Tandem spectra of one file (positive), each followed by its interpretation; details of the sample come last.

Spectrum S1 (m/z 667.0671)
++++ (above 50% of base peak): 622.029
+++ (15-50%): 623.025 [C31H25BrClO5S+ loss of CH4N2]
++ (4-15%): 206.136, 248.984, 278.061, 290.920, 328.963, 329.962, 337.026, 349.968, 373.954, 391.973, 415.237, 418.962, 498.140, 539.996 [C29H16BrClNO3+ loss of C3H13NO2S], 556.188, 571.865, 642.668
+ (below 4%): 569.918, 632.049, 634.981
Annotation: Tentative composition C32H29BrClN2O5S+. Confidence 0.51. RT = 1.0 min.
Ranked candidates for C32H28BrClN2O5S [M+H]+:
  CCOC(=O)C1=C(C)N=c2sc(=Cc3cc(Br)c(OCc4ccccc4)c(OCC)c3)c(=O)n2C1c1ccc(Cl)cc1, p=16%
  not listed, p=84%

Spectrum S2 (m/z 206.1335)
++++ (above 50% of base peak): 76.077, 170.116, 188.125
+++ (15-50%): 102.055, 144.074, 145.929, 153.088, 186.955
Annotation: By mass alone: 76.077 C3H10NO+. RT = 1.5 min

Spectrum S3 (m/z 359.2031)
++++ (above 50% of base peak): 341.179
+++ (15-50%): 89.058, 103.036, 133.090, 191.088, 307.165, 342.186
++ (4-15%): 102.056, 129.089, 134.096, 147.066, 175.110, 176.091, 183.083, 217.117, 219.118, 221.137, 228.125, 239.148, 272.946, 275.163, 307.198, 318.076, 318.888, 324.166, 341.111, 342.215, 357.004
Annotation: Tentative composition C21H28NO4+. The selected precursor is its M+1 isotope peak. RT = 2.2 min

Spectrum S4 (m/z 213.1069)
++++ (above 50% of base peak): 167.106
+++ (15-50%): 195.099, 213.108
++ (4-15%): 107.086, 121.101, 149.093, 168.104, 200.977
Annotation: By mass alone: 107.086 C8H11+. RT = 2.9 min

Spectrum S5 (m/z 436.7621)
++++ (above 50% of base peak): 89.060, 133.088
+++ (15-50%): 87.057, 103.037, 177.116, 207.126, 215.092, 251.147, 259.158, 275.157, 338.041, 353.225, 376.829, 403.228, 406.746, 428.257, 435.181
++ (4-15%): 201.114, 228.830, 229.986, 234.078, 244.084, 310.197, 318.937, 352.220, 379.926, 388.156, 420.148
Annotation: By mass alone: 103.037 C4H7O3+, 89.060 C4H9O2+, 87.057 C3H7N2O+. RT = 3.3 min

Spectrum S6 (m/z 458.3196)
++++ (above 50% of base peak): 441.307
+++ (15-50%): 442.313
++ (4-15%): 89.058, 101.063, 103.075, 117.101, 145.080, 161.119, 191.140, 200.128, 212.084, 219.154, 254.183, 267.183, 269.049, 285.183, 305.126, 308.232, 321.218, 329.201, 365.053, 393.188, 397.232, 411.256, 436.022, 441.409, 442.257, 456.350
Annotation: By mass alone: 117.101 C5H13N2O+, 89.058 C4H9O2+. RT = 3.6 min

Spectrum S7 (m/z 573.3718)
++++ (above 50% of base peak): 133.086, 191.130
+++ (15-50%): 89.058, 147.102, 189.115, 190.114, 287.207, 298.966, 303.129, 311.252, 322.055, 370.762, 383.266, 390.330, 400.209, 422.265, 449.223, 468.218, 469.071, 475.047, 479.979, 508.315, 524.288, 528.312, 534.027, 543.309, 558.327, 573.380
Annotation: Losses from the precursor: C2H7N to 528.312. By mass alone: 89.058 C4H9O2+. RT = 3.8 min

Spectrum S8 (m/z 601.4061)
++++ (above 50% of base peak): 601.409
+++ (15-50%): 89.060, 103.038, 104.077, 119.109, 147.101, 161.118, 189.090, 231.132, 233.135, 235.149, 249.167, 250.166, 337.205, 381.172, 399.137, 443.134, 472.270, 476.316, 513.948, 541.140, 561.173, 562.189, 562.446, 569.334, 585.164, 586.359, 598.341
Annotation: By mass alone: 103.038 C4H7O3+, 89.060 C4H9O2+. RT = 4.2 min

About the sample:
Organism or sample type: Homo sapiens
Mass spectrometer: maXis
Preparation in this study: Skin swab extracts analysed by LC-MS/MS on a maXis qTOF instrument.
Material: skin swab extract
Data set: skin swabs
Repository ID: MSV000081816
